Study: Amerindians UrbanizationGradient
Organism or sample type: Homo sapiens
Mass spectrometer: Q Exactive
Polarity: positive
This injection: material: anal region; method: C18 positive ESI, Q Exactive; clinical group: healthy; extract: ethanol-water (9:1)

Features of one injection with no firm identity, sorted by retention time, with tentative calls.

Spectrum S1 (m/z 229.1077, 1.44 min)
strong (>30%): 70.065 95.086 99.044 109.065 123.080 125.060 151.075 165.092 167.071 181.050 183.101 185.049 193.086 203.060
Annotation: Mass differences fit 2 H2O to 193.086, CH2O2 + H2O to 165.092. Small ions: 165.092 C10H13O2+, 125.060 C7H9O2+, 99.044 C5H7O2+, 95.086 C7H11+, 70.065 C4H8N+. Possible markers: 70.065 (proline immonium). Formula: undetermined. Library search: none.

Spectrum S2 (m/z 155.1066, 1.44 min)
strong (>30%): 67.055 [C5H7+ (C4H8O2 lost)] 72.937 81.070 [C6H9+ (C3H6O2 lost)] 95.049 [C6H7O+ (C3H8O lost)] 95.086 [C7H11+ (C2H4O2 lost)] 97.065 [C6H9O+ (C3H6O lost)] 99.044 [C5H7O2+ (C4H8 lost)] 109.065 [C7H9O+ (C2H6O lost)] 111.044 [C6H7O2+ (C3H8 lost)] 113.964 131.974 155.107 [C9H15O2+ (precursor)]
medium (5-30%): 71.049 [C4H7O+ (C5H8O lost)] 137.060
Annotation: C9H15O2+; most likely C9H14O2 as [M+H]+. No structure assigned.

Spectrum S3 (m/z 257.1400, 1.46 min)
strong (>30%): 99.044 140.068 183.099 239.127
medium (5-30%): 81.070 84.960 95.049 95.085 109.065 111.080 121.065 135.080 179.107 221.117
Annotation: Small ions: 121.065 C8H9O+, 99.044 C5H7O2+, 95.085 C7H11+, 95.049 C6H7O+, 81.070 C6H9+. Formula: undetermined. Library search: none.

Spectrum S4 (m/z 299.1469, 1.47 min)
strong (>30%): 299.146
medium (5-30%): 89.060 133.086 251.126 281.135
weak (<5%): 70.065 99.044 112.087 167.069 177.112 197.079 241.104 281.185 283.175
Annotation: Tentative formulas, best first: C11H19N6O4+, score 0.64. The first would be C11H18N6O4 as [M+H]+. Assuming C11H19N6O4+: main product ions: 281.135 C11H17N6O3+, 251.126 C10H15N6O2+, 241.104 C8H13N6O3+, 197.079 C6H9N6O2+, 112.087 C5H10N3+, 99.044 C5H7O2+, 89.060 C4H9O2+, 70.065 C4H8N+. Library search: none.

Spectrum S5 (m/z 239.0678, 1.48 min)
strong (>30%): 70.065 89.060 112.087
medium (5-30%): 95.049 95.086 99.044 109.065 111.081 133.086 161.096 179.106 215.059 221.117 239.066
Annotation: Small ions: 112.087 C5H10N3+, 111.081 C7H11O+, 99.044 C5H7O2+, 95.086 C7H11+, 95.049 C6H7O+, 89.060 C4H9O2+, 70.065 C4H8N+. Possible markers: 89.060 (polyethylene glycol unit), 70.065 (proline immonium). Formula: undetermined. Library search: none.

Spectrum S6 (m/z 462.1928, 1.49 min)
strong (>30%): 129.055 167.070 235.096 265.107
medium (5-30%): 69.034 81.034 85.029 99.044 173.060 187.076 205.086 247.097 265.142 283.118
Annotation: Small ions: 99.044 C5H7O2+, 85.029 C4H5O2+, 81.034 C5H5O+, 69.034 C4H5O+. Tentative formulas, best first: C27H28NO6+, score 0.18. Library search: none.

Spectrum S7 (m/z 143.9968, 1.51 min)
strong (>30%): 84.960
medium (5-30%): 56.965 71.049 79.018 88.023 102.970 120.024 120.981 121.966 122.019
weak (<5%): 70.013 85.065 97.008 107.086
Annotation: Likely inorganic or metal-containing ion. This scan alone may not settle the call.

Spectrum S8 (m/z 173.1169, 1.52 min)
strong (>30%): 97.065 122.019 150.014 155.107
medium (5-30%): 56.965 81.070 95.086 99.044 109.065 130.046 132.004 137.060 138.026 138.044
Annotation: C9H17O3+; most likely C9H16O3 as [M+H]+. No structure assigned. Much of the strong signal is not assigned to this ion.

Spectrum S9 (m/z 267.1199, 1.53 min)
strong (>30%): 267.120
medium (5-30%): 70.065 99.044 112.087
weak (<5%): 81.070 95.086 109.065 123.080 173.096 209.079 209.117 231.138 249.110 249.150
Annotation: Tentative formulas, best first: C10H15N6O3+, score 0.76. The first would be C10H14N6O3 as [M+H]+. Assuming C10H15N6O3+: fragments: 249.110 C10H13N6O2+, 209.079 C7H9N6O2+, 112.087 C5H10N3+, 99.044 C5H7O2+, 81.070 C6H9+, 70.065 C4H8N+. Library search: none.

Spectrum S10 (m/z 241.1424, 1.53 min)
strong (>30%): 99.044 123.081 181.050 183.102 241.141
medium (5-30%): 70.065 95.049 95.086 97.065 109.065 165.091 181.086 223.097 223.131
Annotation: Mass differences fit H2O to 223.131, C6H10O4 to 95.086. Small ions: 109.065 C7H9O+, 99.044 C5H7O2+, 97.065 C6H9O+, 95.086 C7H11+, 95.049 C6H7O+, 70.065 C4H8N+. Possible markers: 70.065 (proline immonium). Formula: undetermined. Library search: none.

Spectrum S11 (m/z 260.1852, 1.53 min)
strong (>30%): 143.107 [C8H15O2+ (C5H11NO2 lost)] 243.054
medium (5-30%): 86.060 [C4H8NO+ (C9H18O3 lost)] 95.049 [C6H7O+ (C7H19NO3 lost)] 99.044 [C5H7O2+ (C8H19NO2 lost)] 109.065 [C7H9O+ (C6H17NO3 lost)] 123.081 125.096 139.075 [C8H11O2+ (C5H15NO2 lost)] 179.107 [C11H15O2+ (C2H11NO2 lost)] 197.048 207.102 215.060 225.113
Annotation: The ion is C13H26NO4+. This scan alone may not settle the call.

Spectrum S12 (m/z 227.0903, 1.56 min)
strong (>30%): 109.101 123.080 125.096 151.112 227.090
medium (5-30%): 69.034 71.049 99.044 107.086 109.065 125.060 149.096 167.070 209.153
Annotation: Mass differences fit C2H4O2 to 167.070. Tentative formulas, best first: C11H15O5+, score 0.82. The first would be C11H14O5 as [M+H]+. Assuming C11H15O5+: fragment formulas: 167.070 C9H11O3+, 149.096 C10H13O+, 125.060 C7H9O2+, 109.101 C8H13+, 109.065 C7H9O+, 107.086 C8H11+, 99.044 C5H7O2+, 71.049 C4H7O+, 69.034 C4H5O+. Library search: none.

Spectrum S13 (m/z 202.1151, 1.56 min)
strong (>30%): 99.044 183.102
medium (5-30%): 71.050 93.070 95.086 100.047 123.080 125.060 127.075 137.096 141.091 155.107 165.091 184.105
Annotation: C10H17O4+; most likely C10H16O4 as [M+H]+. No structure assigned. What was isolated is the M+1 isotope of that ion.

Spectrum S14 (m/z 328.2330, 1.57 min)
strong (>30%): 89.060 [C4H9O2+] 133.086 283.174 [C12H27O7+ (C2H7N lost)]
medium (5-30%): 70.066 112.087 177.113 [C8H17O4+ (C6H17NO3 lost)] 309.168
weak (<5%): 95.049 99.044 [C5H7O2+] 104.107 109.065 [C7H9O+] 137.060 257.069 310.169
Annotation: Tentative composition C14H34NO7+.

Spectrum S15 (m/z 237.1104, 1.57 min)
strong (>30%): 237.110 [C11H18NaO4+ (precursor)]
medium (5-30%): 87.044 [C4H7O2+ (C7H11NaO2 lost)] 89.060 [C4H9O2+ (C7H9NaO2 lost)] 113.060 [C6H9O2+ (C5H9NaO2 lost)] 133.086 151.039 167.071 [C9H11O3+ (C2H7NaO lost)] 219.123
weak (<5%): 95.049 [C6H7O+ (C5H11NaO3 lost)] 99.044 [C5H7O2+ (C6H11NaO2 lost)] 107.086 [C8H11+ (C3H7NaO4 lost)] 135.080 174.044 219.101
Annotation: Tentative composition C11H18NaO4+. Another ion of the same compound would help confirm this.

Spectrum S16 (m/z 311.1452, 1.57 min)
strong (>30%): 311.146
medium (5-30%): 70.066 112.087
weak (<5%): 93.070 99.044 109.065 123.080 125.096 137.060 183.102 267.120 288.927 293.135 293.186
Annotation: Mass differences fit H2O to 293.135. Small ions: 112.087 C5H10N3+, 109.065 C7H9O+, 99.044 C5H7O2+, 93.070 C7H9+, 70.066 C4H8N+. Possible markers: 70.066 (proline immonium). Formula: undetermined. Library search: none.

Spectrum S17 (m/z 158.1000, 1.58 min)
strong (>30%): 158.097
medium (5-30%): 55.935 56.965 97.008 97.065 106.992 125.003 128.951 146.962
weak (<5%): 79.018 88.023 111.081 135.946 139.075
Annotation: Formula: undetermined. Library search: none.

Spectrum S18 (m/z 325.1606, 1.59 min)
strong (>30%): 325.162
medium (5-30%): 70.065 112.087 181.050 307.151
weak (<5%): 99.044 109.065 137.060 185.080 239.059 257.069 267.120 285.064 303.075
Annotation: Mass differences fit H2O to 307.151. Small ions: 109.065 C7H9O+, 70.065 C4H8N+. Possible markers: 70.065 (proline immonium). Formula: undetermined. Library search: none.

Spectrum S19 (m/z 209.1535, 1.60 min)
strong (>30%): 59.050 [C3H7O+ (C10H14O lost)] 71.049 [C4H7O+ (C9H14O lost)] 84.960 99.044 [C5H7O2+ (C8H14 lost)] 107.086 [C8H11+ (C5H10O2 lost)] 109.065 [C7H9O+ (C6H12O lost)] 123.080 133.101 149.096 [C10H13O+ (C3H8O lost)] 151.112 [C10H15O+ (C3H6O lost)]
medium (5-30%): 85.065 [C5H9O+ (C8H12O lost)] 93.070 [C7H9+ (C6H12O2 lost)] 121.101 209.153 [C13H21O2+ (precursor)]
Annotation: C13H21O2+; most likely C13H20O2 as [M+H]+. No structure assigned.

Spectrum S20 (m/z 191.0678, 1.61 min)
strong (>30%): 59.050 [C3H7O+ (C6H5NaO2 lost)] 167.977
medium (5-30%): 57.034 [C3H5O+ (C6H7NaO2 lost)] 60.045 75.044 [C3H7O2+ (C6H5NaO lost)] 97.065 [C6H9O+ (C3H3NaO2 lost)] 105.963 115.075 [C6H11O2+ (C3HNaO lost)] 116.966 139.982 150.062 159.067 168.072 191.068 [C9H12NaO3+ (precursor)]
Annotation: C9H12NaO3+; most likely C9H12O3 as [M+Na]+. No structure assigned. This scan alone may not settle the call.

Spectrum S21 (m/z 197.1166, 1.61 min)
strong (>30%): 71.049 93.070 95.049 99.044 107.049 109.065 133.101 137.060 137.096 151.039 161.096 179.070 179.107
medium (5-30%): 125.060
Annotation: Mass differences fit H2O to 179.107, 2 H2O to 161.096, C2H4O2 to 137.096. Small ions: 137.096 C9H13O+, 125.060 C7H9O2+, 109.065 C7H9O+, 107.049 C7H7O+, 99.044 C5H7O2+, 95.049 C6H7O+, 93.070 C7H9+, 71.049 C4H7O+. Formula: undetermined. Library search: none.

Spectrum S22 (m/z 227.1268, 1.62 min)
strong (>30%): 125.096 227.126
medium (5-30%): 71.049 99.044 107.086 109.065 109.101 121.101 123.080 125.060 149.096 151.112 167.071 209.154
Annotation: Tentative formulas, best first: C12H19O4+, score 0.86. Assuming C12H19O4+: fragments: 167.071 C9H11O3+, 151.112 C10H15O+, 149.096 C10H13O+, 125.060 C7H9O2+, 109.101 C8H13+, 109.065 C7H9O+, 107.086 C8H11+, 99.044 C5H7O2+, 71.049 C4H7O+. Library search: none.

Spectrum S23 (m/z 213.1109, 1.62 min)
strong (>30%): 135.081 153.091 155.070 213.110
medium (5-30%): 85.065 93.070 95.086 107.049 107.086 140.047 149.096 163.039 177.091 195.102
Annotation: Mass differences fit H2O to 195.102, 2 H2O to 177.091, C2H4O2 to 153.091, CH2O2 + H2O to 149.096. Tentative formulas, best first: C11H17O4+, score 0.86. Assuming C11H17O4+: main product ions: 195.102 C11H15O3+, 177.091 C11H13O2+, 155.070 C8H11O3+, 153.091 C9H13O2+, 149.096 C10H13O+, 107.086 C8H11+, 107.049 C7H7O+, 95.086 C7H11+, 93.070 C7H9+, 85.065 C5H9O+. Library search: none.

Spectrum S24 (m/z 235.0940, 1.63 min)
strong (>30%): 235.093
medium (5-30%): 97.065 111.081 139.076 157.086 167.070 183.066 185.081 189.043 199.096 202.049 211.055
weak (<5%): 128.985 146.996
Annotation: Small ions: 157.086 C8H13O3+, 111.081 C7H11O+, 97.065 C6H9O+. Formula: undetermined. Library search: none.

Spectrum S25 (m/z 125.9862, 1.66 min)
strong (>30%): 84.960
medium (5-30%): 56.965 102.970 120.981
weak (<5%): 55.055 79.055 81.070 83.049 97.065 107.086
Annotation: Reads as calcium adduct ion (CaC3H4NO2+).

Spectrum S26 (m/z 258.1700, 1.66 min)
strong (>30%): 93.070 [C7H9+ (C6H15NO4 lost)] 95.049 [C6H7O+ (C7H17NO3 lost)] 99.044 [C5H7O2+ (C8H17NO2 lost)] 109.065 [C7H9O+ (C6H15NO3 lost)] 111.081 [C7H11O+ (C6H13NO3 lost)] 125.060 [C7H9O2+ (C6H15NO2 lost)] 139.075 [C8H11O2+ (C5H13NO2 lost)] 167.070 181.086 [C10H13O3+ (C3H11NO lost)] 183.100 195.102 [C11H15O3+ (C2H9NO lost)] 223.097 241.039 241.107
Annotation: C13H24NO4+; most likely C13H20O4 as [M+NH4]+. No structure assigned.

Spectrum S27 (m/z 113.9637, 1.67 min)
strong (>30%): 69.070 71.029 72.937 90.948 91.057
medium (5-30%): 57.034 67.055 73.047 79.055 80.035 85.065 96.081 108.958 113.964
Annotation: Formula: undetermined. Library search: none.

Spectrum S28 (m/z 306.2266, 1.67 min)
strong (>30%): 109.065 [C7H9O+ (C8H23NO4 lost)] 137.060 [C8H9O2+ (C7H23NO3 lost)] 138.063 143.107 [C8H15O2+ (C7H17NO3 lost)] 167.107 [C10H15O2+ (C5H17NO3 lost)] 191.070 225.149 [C13H21O3+ (C2H11NO2 lost)] 243.159 [C13H23O4+ (C2H9NO lost)]
medium (5-30%): 99.044 [C5H7O2+] 116.071 123.044 [C7H7O2+ (C8H25NO3 lost)] 139.065 161.060 207.138 [C13H19O2+ (C2H13NO3 lost)]
Annotation: Tentative composition C15H32NO5+. This scan alone may not settle the call.

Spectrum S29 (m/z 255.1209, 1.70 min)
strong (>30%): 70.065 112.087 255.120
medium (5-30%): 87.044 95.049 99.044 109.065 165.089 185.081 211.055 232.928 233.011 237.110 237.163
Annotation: Small ions: 112.087 C5H10N3+, 99.044 C5H7O2+, 95.049 C6H7O+, 87.044 C4H7O2+, 70.065 C4H8N+. Possible markers: 70.065 (proline immonium). Formula: undetermined. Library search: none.
